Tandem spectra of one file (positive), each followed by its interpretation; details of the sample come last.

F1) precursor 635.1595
353.0830 0.091 / 383.0979 0.064 C17H19O10+ / 427.0558 0.053
437.0973 0.060 / 445.0737 0.072 C19H18NaO11+ / 455.1162 0.223 C18H24NaO12+
456.1128 0.063 C16H24O15+• / 463.0849 0.086 C19H20NaO12+ / 473.1260 0.437 C18H26NaO13+
474.1313 0.070 / 481.0971 0.114 / 497.1041 0.095 C23H22NaO11+
499.1047 0.077 C19H24NaO14+ / 515.1170 0.200 / 516.1146 0.052
527.1171 0.060 / 545.1291 0.088 / 599.1335 0.176
600.1381 0.087 / 617.1501 0.422 C27H30NaO15+ (loss of H2O) / 618.1558 0.149
635.1591 1.000 precursor
-> Ion C27H32NaO16+, likely [M+Na]+ of C27H32O16; structure open. A better scan would help confirm this. Eluted at 3.0 min.
Candidates for C27H32O16 [M+Na]+, with the chance of each: O=C1CC(O)(c2ccc(O)cc2)Oc2c1c(O)c(C1OC(CO)C(O)C(O)C1O)c(O)c2C1OC(CO)C(O)C(O)C1O (0.07); O=C(CC(=O)c1c(O)c(C2OC(CO)C(O)C(O)C2O)c(O)c(C2OC(CO)C(O)C(O)C2O)c1O)c1ccc(O)cc1 (0.06); not listed (0.87)

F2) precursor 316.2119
81.0704 0.065 C6H9+ / 84.0803 0.092 C5H10N+ / 102.0917 1.000 C5H12NO+
105.0350 0.057 / 115.0391 0.117 C5H7O3+ / 123.1170 0.351 C9H15+
125.0707 0.055 / 149.0602 0.105 C9H9O2+ / 171.0749 0.044
316.2149 0.141 precursor
-> Ion C16H30NO5+, likely [M+H]+ of C16H29NO5; structure open. Class: Fatty Acyls. Eluted at 3.1 min.
Candidates for C16H29NO5 [M+H]+, with the chance of each: COC(=O)CCC(=O)OCCN1C(C)(C)CC(O)CC1(C)C (0.11); CC1(C)CC(OC(=O)CCCC(=O)O)CC(C)(C)N1CCO (in silico) (0.03); COC(=O)CCC(=O)OC1CC(C)(C)N(CCO)C(C)(C)C1 (in silico) (0.03); not listed (0.83)

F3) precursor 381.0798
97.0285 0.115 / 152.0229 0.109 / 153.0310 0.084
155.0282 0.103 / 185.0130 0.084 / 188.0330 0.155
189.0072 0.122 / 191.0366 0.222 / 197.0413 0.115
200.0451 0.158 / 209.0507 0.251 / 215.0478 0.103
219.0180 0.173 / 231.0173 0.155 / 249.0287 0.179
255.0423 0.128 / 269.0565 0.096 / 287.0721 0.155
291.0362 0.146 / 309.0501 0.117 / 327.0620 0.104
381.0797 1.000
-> Composition C15H18NaO10+; not identified further. A better scan would help confirm this. Eluted at 0.3 min.

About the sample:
Source given for the study: food metagenome
Acquired on: maXis
Preparation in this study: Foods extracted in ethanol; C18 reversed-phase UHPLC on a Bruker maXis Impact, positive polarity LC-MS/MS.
Extract: ethanol
Material: food
Dose: 25x dilution
Method: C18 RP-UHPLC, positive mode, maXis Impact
Project: FOOD Project - Plate 1
